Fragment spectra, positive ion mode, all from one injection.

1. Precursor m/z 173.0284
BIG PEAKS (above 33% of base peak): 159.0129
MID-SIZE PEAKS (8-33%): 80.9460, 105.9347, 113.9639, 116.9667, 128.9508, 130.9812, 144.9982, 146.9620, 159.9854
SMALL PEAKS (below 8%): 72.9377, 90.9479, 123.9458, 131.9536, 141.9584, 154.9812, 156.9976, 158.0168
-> Reads as inorganic or metal-containing ion. Estimated probability 0.80. RT = 22.6 min CE 30.

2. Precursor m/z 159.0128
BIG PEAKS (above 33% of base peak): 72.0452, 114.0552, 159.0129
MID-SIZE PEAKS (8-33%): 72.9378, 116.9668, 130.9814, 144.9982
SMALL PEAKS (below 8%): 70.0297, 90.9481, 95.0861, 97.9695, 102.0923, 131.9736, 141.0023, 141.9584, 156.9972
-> Reads as inorganic or metal-containing ion. This scan alone may not settle the call. Estimated probability 0.78. RT = 22.6 min CE 30.

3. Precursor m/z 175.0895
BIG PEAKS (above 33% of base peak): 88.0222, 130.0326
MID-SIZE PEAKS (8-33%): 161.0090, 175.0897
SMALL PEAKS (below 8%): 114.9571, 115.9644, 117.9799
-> C7H15N2OS+; most likely C7H14N2OS as [M+H]+. No structure assigned. Estimated probability 0.89. RT = 22.7 min CE 30.
Ranked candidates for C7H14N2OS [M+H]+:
N,N-dimethylmorpholine-4-carbothioamide, CN(C)C(=S)N1CCOCC1 36%
none of these 64%

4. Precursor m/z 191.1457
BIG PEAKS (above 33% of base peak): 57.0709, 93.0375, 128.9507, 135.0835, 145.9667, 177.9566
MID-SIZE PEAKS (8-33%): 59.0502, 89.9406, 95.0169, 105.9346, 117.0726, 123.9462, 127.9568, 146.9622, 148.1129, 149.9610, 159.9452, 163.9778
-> Neutral losses: C4H8 to 135.0835. RT = 22.7 min CE 30.

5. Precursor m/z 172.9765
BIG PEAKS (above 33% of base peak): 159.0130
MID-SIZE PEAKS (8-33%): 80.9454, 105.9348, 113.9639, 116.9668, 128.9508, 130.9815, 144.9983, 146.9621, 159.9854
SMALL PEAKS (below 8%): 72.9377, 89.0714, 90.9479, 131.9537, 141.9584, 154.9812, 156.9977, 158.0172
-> Reads as inorganic or metal-containing ion. Estimated probability 0.80. RT = 22.7 min CE 30.

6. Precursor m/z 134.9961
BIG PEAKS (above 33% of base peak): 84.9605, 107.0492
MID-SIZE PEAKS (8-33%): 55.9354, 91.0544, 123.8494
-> Unknown. RT = 22.7 min CE 30.

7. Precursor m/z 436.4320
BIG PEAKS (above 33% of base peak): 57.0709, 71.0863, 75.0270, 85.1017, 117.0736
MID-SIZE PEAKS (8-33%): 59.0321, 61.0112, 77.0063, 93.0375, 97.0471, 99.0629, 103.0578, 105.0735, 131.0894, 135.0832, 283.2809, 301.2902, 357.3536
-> Small ions: 85.1017 C6H13+, 71.0863 C5H11+. RT = 22.7 min CE 30.

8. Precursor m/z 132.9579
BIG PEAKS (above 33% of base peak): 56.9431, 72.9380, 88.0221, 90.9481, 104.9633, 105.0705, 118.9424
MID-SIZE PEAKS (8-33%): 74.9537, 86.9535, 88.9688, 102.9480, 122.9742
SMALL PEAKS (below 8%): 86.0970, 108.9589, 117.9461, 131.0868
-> Reads as inorganic or metal-containing ion. Estimated probability 0.80. RT = 22.7 min CE 30.

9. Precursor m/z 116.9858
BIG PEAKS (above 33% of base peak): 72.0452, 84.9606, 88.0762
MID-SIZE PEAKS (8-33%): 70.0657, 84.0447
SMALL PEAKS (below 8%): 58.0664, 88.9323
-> Neutral losses: CH4O to 84.9606. RT = 22.7 min CE 30.

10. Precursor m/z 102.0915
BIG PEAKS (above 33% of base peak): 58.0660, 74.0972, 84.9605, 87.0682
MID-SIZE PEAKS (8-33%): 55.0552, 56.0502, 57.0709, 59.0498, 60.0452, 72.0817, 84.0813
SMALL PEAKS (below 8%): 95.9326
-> Peaks explained: 74.0972 C4H12N+, 60.0452 C2H6NO+, 58.0660 C3H8N+. Tentative composition C5H12NO+. Estimated probability 0.84. RT = 22.7 min CE 30.

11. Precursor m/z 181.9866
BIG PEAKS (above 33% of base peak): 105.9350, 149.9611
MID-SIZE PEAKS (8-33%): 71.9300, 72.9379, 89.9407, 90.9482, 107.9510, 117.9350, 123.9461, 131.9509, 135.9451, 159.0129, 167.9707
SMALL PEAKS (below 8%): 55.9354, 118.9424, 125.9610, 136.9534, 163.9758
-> Reads as inorganic or metal-containing ion. Estimated probability 0.80. RT = 22.7 min CE 30.

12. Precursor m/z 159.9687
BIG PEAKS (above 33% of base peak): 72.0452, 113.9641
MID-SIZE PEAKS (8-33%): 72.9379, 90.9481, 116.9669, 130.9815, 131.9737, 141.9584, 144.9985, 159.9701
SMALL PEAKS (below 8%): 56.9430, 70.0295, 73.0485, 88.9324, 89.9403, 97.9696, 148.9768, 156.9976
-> Reads as inorganic or metal-containing ion. This scan alone may not settle the call. Estimated probability 0.78. RT = 22.7 min CE 30.

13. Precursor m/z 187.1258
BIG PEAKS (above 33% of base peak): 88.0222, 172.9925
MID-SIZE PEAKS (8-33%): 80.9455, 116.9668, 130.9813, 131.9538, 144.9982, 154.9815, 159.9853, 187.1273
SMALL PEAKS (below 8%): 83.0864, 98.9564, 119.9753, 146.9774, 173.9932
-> C9H19N2S+; most likely C9H18N2S as [M+H]+. No structure assigned. Much of the strong signal is not assigned to this ion. The spectrum may be mixed. RT = 22.7 min CE 30.

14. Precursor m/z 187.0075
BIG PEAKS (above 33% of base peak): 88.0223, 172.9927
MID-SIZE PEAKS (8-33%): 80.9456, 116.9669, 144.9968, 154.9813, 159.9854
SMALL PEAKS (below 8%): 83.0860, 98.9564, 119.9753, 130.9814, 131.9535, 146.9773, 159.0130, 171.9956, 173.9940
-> Neutral losses: CH4O to 154.9813. RT = 22.7 min CE 30.

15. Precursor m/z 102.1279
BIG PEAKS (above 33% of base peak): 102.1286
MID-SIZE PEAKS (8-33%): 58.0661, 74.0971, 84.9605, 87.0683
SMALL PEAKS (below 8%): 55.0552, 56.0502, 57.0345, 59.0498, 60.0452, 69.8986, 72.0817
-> Tentative composition C6H16N+. Estimated probability 0.66. RT = 22.7 min CE 30.
Ranked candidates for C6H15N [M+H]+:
Triethylamine, CCN(CC)CC 39%
none of these 61%

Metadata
Source: Homo sapiens
Acquired on: Agilent 6545 QTOF
Sample metadata: strain: MDA-MB-231; extract: 80% methanol; material: breast cancer cells; genotype: control (empty vector); chromatography: Reversed phase; Agilent InfityLab Poroshell 120 SB-C18 (100 x 2.1mm, 2.7um)
Data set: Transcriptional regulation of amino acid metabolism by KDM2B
